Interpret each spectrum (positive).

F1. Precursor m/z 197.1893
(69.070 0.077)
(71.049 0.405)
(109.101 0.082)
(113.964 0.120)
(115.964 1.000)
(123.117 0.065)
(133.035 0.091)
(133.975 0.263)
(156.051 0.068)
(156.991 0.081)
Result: Ion C13H25O+, likely [M+H]+ of C13H24O; structure open. Much of the strong signal is not assigned to this ion. Retention 6.4 min.

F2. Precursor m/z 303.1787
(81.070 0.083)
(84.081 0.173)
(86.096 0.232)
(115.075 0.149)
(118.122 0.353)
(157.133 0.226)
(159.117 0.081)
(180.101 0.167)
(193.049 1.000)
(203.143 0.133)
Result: Low-mass fragments fit 159.117 C12H15+, 157.133 C8H17N2O+, 118.122 C6H16NO+, 115.075 C6H11O2+, 86.096 C5H12N+, 84.081 C5H10N+, 81.070 C6H9+. Possible markers: 86.096 (leucine or isoleucine immonium), 84.081 (lysine or pipecolate immonium). Retention 3.6 min.

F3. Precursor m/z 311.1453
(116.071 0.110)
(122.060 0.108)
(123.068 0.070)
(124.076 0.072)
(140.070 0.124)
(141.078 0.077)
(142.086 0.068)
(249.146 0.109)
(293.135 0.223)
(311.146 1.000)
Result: Precursor loses H2O to 293.135. Low-mass fragments fit 142.086 C7H12NO2+, 116.071 C5H10NO2+. Retention 3.4 min.

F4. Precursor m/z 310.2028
(57.070 0.101) [C4H9+]
(69.070 0.068) [C5H9+]
(79.054 0.057) [C6H7+]
(109.102 0.050) [C8H13+]
(125.096 0.050) [C8H13O+]
(142.017 0.276) [C2H8NO4S+]
(192.063 0.056)
(230.248 1.000) [C14H32NO+ (SO3 lost)]
(246.979 0.064)
(310.205 0.883) [C14H32NO4S+ precursor]
Result: Ion C14H32NO4S+, likely [M+H]+ of C14H31NO4S; structure open. Likely class: Organic sulfuric acids and derivatives. Confidence 0.89. Retention 5.8 min.

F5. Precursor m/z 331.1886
(145.064 0.052) [C10H9O+]
(159.081 0.351) [C11H11O+]
(185.096 0.091) [C13H13O+]
(203.106 0.554) [C13H15O2+]
(239.143 0.050) [C17H19O+ (C3H8O3 lost)]
(267.174 0.243) [C19H23O+ (CH2O2 + H2O lost)]
(285.148 0.338) [C18H21O3+ (C2H6O lost)]
(285.184 0.100) [C19H25O2+ (CH2O2 lost)]
(313.180 1.000) [C20H25O3+ (H2O lost)]
(331.187 0.469) [C20H27O4+ precursor]
Result: Likely 15-Hydroxy-7-oxodehydroabietic acid, CC(C)(O)c1ccc2c(c1)C(=O)CC1C(C)(C(=O)O)CCCC21C or a close isomer (C20H26O4, [M+H]+). Likely class: Prenol lipids. Confidence 0.74. Retention 5.3 min.
Candidates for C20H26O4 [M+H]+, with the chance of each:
15-Hydroxy-7-oxodehydroabietic acid, CC(C)(O)c1ccc2c(c1)C(=O)CC1C(C)(C(=O)O)CCCC21C, p=0.46
CC(CO)c1ccc2c(c1)C(=O)CC1C(C)(C(=O)O)CCCC21C (in silico), p=0.03
other, p=0.51

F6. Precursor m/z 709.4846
(149.132 0.099) [C11H17+]
(159.117 0.073) [C12H15+]
(175.148 0.191) [C13H19+]
(231.174 0.068) [C16H23O+]
(255.210 0.185) [C19H27+]
(273.221 1.000) [C19H29O+]
(291.231 0.256) [C19H31O2+]
(301.216 0.162) [C20H29O2+]
(319.226 0.109) [C20H31O3+]
(337.237 0.723) [C20H33O4+]
Result: Ion formula probably C40H69O10+. Confidence 0.78. Retention 5.3 min.

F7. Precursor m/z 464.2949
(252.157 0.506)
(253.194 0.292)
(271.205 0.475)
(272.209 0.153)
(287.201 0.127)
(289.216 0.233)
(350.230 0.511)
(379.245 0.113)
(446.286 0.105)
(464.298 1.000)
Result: Ranked ion formulas (unconfirmed): C21H42N3O8+, score 0.24. Precursor loses H2O to 446.286. Retention 5.3 min.

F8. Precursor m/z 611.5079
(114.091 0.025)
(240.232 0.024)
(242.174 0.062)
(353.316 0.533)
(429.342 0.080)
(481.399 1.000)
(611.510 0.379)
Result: Ranked ion formulas (unconfirmed): C34H67N4O5+, score 0.18. Retention 5.4 min.

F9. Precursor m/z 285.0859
(84.081 0.011)
(95.085 0.011)
(97.064 0.014)
(109.065 0.010) [C7H9O+]
(125.096 0.015)
(203.107 0.011)
(239.082 0.041) [C14H11N2O2+ (CH2O2 lost)]
(267.077 0.233) [C15H11N2O3+ (H2O lost)]
(267.106 0.010)
(285.087 1.000) [C15H13N2O4+ precursor]
Result: Ion C15H13N2O4+, likely [M+H]+ of C15H12N2O4; structure open. This scan alone may not settle the call. Confidence 0.77. Retention 3.0 min.
Candidates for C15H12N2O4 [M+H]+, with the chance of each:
Griseoluteic acid, COc1ccc(CO)c2nc3cccc(C(=O)O)c3nc12, p=0.10
other, p=0.90

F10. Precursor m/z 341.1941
(101.060 0.776) [C5H9O2+]
(111.044 0.959) [C6H7O2+]
(154.086 0.746)
(159.117 0.637) [C12H15+]
(161.096 0.990) [C11H13O+]
(179.106 0.708) [C11H15O2+]
(241.158 0.703) [C17H21O+]
(269.153 1.000) [C18H21O2+ (H8O4 lost)]
(287.163 0.845) [C18H23O3+ (3 H2O lost)]
(341.194 0.926) [C18H29O6+ precursor]
Result: Ion formula probably C18H29O6+. Confidence 0.71. Retention 3.6 min.

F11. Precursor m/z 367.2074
(53.949 0.016)
(102.066 0.023)
(174.152 0.020)
(192.179 0.020)
(254.734 0.022)
(307.187 0.706) [C16H28NaO4+ (C2H4O2 lost)]
(307.324 0.028)
(367.208 1.000) [C18H32NaO6+ precursor]
Result: Ion formula probably C18H32NaO6+. Confidence 0.86. Retention 5.8 min.
Candidates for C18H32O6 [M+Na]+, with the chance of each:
CCCCCC(O)C1CC(OC(C)=O)C(CCC(CC)C(=O)O)O1, p=0.07
CCCCCC(O)C1CC(OC(C)=O)C(CCCC(=O)OCC)O1, p=0.03
other, p=0.90

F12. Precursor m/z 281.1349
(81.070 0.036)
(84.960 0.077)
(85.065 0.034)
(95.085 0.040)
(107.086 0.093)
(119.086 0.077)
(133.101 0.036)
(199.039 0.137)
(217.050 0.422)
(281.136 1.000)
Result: Low-mass fragments fit 119.086 C9H11+, 107.086 C8H11+, 95.085 C7H11+, 85.065 C5H9O+, 81.070 C6H9+. Retention 3.4 min.

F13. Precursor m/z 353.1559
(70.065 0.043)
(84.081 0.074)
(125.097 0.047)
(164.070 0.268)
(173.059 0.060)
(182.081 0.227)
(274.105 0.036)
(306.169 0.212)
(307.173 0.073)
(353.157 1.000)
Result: Low-mass fragments fit 125.097 C8H13O+, 84.081 C5H10N+, 70.065 C4H8N+. Possible markers: 84.081 (lysine or pipecolate immonium), 70.065 (proline immonium). Retention 3.2 min.

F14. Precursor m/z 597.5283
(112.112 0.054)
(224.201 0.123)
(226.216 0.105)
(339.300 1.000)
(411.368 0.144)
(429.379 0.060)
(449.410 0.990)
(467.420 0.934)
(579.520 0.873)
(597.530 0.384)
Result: Ranked ion formulas (unconfirmed): C34H69N4O4+, score 0.86. Top candidate: [M+H]+ of C34H68N4O4. If C34H69N4O4+: peaks explained: 579.520 C34H67N4O3+, 467.420 C28H55N2O3+, 449.410 C28H53N2O2+, 429.379 C23H49N4O3+, 411.368 C23H47N4O2+, 339.300 C20H39N2O2+, 226.216 C14H28NO+, 224.201 C14H26NO+, 112.112 C7H14N+. Precursor loses H2O to 579.520. Retention 5.4 min.

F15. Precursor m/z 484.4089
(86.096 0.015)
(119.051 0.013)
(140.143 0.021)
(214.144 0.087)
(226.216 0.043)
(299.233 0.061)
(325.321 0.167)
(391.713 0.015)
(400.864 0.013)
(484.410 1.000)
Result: Ranked ion formulas (unconfirmed): C27H54N3O4+, score 0.29. Low-mass fragments fit 140.143 C9H18N+, 86.096 C5H12N+. Retention 5.1 min.

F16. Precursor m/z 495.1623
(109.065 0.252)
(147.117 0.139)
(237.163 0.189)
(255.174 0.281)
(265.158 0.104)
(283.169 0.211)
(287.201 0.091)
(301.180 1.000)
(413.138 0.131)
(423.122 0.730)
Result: Ranked ion formulas (unconfirmed): C27H27O9+, score 0.66. If C27H27O9+: fragments: 423.122 C27H19O5+, 413.138 C26H21O5+, 283.169 C19H23O2+, 265.158 C19H21O+, 237.163 C18H21+, 147.117 C11H15+, 109.065 C7H9O+. Retention 3.9 min.

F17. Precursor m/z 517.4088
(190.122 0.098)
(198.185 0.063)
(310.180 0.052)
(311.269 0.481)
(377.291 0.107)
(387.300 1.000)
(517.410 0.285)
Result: Ranked ion formulas (unconfirmed): C30H53N4O3+, score 0.24. Retention 4.9 min.

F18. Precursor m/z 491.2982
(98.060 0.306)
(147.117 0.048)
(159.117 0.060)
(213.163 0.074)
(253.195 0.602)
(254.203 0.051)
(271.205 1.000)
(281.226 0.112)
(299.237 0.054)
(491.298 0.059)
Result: Low-mass fragments fit 159.117 C12H15+, 98.060 C5H8NO+. Retention 5.6 min.

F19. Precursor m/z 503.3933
(109.065 0.038)
(114.091 0.032)
(184.169 0.070) [C11H22NO+]
(190.123 0.121) [C12H16NO+]
(247.181 0.028)
(297.253 0.552) [C17H33N2O2+]
(345.145 0.031)
(373.284 1.000) [C23H37N2O2+]
(377.291 0.097) [C21H37N4O2+]
(503.395 0.244) [C29H51N4O3+ precursor]
Result: Ion formula probably C29H51N4O3+. Confidence 0.70. Retention 4.7 min.

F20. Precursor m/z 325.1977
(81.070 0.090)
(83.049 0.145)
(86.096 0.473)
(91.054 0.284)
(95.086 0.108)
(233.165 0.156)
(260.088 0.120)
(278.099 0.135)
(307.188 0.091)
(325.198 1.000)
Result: Precursor loses H2O to 307.188. Low-mass fragments fit 95.086 C7H11+, 91.054 C7H7+, 86.096 C5H12N+, 83.049 C5H7O+, 81.070 C6H9+. Possible markers: 91.054 (benzyl or tropylium), 86.096 (leucine or isoleucine immonium). Retention 4.4 min.

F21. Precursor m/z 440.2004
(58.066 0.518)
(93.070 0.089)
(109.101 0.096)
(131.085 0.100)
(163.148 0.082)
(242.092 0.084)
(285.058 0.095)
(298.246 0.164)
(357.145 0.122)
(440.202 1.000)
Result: Low-mass fragments fit 163.148 C12H19+, 109.101 C8H13+, 93.070 C7H9+, 58.066 C3H8N+. Retention 6.3 min.

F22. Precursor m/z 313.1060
(107.049 0.103) [C7H7O+]
(123.044 1.000) [C7H7O2+]
(145.065 0.122) [C10H9O+]
(188.070 0.081)
(203.070 0.072) [C12H11O3+]
(265.086 0.077) [C17H13O3+ (CH4O2 lost)]
(267.101 0.195) [C17H15O3+ (CH2O2 lost)]
(277.086 0.175) [C18H13O3+ (2 H2O lost)]
(295.097 0.098) [C18H15O4+ (H2O lost)]
(313.105 0.305) [C18H17O5+ precursor]
Result: Ion C18H17O5+, likely [M+H]+ of C18H16O5; structure open. Confidence 0.81. Retention 3.1 min.

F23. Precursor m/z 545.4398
(114.091 0.032)
(171.149 0.021)
(190.122 0.101) [C12H16NO+]
(219.148 0.029)
(226.216 0.065) [C14H28NO+]
(339.300 0.505) [C20H39N2O2+]
(377.290 0.093) [C21H37N4O2+]
(415.331 1.000) [C26H43N2O2+]
(545.442 0.258) [C32H57N4O3+ precursor]
Result: Ion C32H57N4O3+, likely [M+H]+ of C32H56N4O3; structure open. Confidence 0.77. Retention 5.4 min.

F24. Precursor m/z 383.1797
(110.060 0.032)
(111.055 0.030)
(152.070 0.051) [C8H10NO2+]
(157.061 0.172) [C6H9N2O3+]
(166.086 0.065) [C9H12NO2+]
(184.097 0.311) [C9H14NO3+]
(194.081 1.000) [C10H12NO3+]
(212.092 0.813) [C10H14NO4+]
(273.122 0.057) [C15H17N2O3+]
(319.129 0.073) [C16H19N2O5+ (C2H8O2 lost)]
Result: Ion formula probably C18H27N2O7+. This ion alone may not settle the call. Confidence 0.69. Retention 3.0 min.

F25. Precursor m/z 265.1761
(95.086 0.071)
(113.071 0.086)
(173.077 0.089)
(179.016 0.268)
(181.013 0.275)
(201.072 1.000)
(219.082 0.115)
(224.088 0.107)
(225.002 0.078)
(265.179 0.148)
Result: Low-mass fragments fit 95.086 C7H11+. Retention 5.8 min.

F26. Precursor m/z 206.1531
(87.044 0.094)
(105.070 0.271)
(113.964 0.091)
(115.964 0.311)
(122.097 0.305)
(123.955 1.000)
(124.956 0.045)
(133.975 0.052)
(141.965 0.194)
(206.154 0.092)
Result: Ion formula probably C13H20NO+. Much of the strong signal is not assigned to this ion. Retention 5.4 min.

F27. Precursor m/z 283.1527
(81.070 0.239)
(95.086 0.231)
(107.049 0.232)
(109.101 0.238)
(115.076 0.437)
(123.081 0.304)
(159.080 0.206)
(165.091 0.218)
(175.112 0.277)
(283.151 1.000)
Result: Ranked ion formulas (unconfirmed): C15H23O5+, score 0.76. If C15H23O5+: assigned ions: 175.112 C12H15O+, 165.091 C10H13O2+, 123.081 C8H11O+, 115.076 C6H11O2+, 109.101 C8H13+, 107.049 C7H7O+, 95.086 C7H11+, 81.070 C6H9+. Retention 3.6 min.

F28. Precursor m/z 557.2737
(241.133 0.598) [C15H17N2O+]
(243.112 0.075) [C14H15N2O2+]
(269.128 0.487) [C16H17N2O2+]
(271.143 0.061) [C16H19N2O2+]
(289.155 0.079) [C16H21N2O3+]
(313.154 1.000) [C18H21N2O3+]
(433.183 0.062)
(529.278 0.088)
(539.267 0.066) [C32H35N4O4+ (H2O lost)]
(557.274 0.544) [C32H37N4O5+ precursor]
Result: Ion C32H37N4O5+, likely [M+H]+ of C32H36N4O5; structure open. Likely class: Tetrapyrroles and derivatives. Confidence 0.83. Retention 6.3 min.

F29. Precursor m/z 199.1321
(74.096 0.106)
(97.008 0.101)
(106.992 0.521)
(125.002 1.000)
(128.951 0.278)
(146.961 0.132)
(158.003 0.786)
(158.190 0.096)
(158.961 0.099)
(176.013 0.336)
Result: Ion formula C11H19O3+; adduct and structure open. This scan alone may not settle the call. Much of the strong signal is not assigned to this ion. Retention 4.7 min.

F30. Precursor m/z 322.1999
(101.060 0.129) [C5H9O2+]
(150.055 0.059) [C8H8NO2+]
(204.138 0.128) [C13H18NO+]
(222.149 0.298) [C13H20NO2+]
(257.091 0.050)
(260.092 0.076)
(261.088 0.167)
(275.103 0.109)
(293.113 0.050)
(322.201 1.000) [C18H28NO4+ precursor]
Result: Ion formula probably C18H28NO4+. Confidence 0.76. Retention 3.3 min.

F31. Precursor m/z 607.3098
(295.097 0.171)
(297.123 0.156) [C17H17N2O3+]
(327.134 0.180) [C18H19N2O4+]
(341.149 1.000) [C19H21N2O4+]
(342.152 0.114)
(416.195 0.062) [C25H26N3O3+]
(434.207 0.246) [C25H28N3O4+]
(468.212 0.231) [C25H30N3O6+]
(482.228 0.325) [C26H32N3O6+]
(483.237 0.730) [C28H35O7+]
Result: Ion C33H43N4O7+, likely [M+H]+ of C33H42N4O7; structure open. Likely class: Tetrapyrroles and derivatives. This scan alone may not settle the call. Confidence 0.86. Retention 3.9 min.

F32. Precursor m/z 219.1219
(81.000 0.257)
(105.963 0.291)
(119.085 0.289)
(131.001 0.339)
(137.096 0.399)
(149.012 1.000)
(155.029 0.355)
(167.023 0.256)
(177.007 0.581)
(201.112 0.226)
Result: Ion formula probably C10H19O5+. Much of the strong signal is not assigned to this ion. Retention 3.2 min.

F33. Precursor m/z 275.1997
(91.054 0.177) [C7H7+]
(95.085 0.201) [C7H11+]
(106.086 0.201)
(119.085 0.204) [C9H11+]
(133.101 0.189) [C10H13+]
(135.081 0.177) [C9H11O+]
(161.030 0.777)
(173.132 0.203) [C13H17+]
(229.104 0.172)
(275.202 1.000) [C18H27O2+ precursor]
Result: Ion formula C18H27O2+; adduct and structure open. Confidence 0.95. Retention 6.2 min.
Candidates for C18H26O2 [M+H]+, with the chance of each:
Nandrolone, CC12CCC3C4CCC(=O)C=C4CCC3C1CCC2O, p=0.39
other, p=0.61

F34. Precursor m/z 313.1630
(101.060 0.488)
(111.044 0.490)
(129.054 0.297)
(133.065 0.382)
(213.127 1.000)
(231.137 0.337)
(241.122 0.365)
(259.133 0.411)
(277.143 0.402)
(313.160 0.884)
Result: Ranked ion formulas (unconfirmed): C16H25O6+, score 0.69. If C16H25O6+: fragments: 277.143 C16H21O4+, 259.133 C16H19O3+, 241.122 C16H17O2+, 231.137 C15H19O2+, 213.127 C15H17O+, 133.065 C9H9O+, 129.054 C6H9O3+, 111.044 C6H7O2+, 101.060 C5H9O2+. Precursor loses 2 H2O to 277.143, 3 H2O to 259.133. Retention 3.2 min.

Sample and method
Source: Equus quagga boehmi
Instrument: Q Exactive
Study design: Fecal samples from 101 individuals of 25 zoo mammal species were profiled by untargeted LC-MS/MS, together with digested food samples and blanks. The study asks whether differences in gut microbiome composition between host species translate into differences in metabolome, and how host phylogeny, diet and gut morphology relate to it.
Material: feces
Method: LC-MS/MS, Q Exactive, DDA
Extract: 50% methanol
Title: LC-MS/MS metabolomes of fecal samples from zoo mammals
